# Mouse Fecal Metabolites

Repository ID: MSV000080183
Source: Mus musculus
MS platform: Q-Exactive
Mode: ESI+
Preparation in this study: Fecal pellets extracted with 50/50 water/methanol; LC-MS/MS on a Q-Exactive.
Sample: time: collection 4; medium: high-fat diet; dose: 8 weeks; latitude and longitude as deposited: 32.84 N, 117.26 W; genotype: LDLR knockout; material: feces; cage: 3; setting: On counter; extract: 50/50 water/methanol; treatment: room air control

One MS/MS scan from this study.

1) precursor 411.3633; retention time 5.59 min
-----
69.070 = 6 = C5H9+
72.081 = 4
81.070 = 9 = C6H9+
83.086 = 3
95.086 = 10 = C7H11+
97.101 = 3
104.053 = 4
109.101 = 7 = C8H13+
121.101 = 4 = C9H13+
123.117 = 4
135.117 = 5 = C10H15+
149.096 = 100 = C10H13O+
150.058 = 6
150.099 = 12
161.096 = 3
189.127 = 4
277.215 = 6
411.363 = 4 = precursor
-----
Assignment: Tentative composition C29H47O+. This scan alone may not settle the call. (p = 0.75)
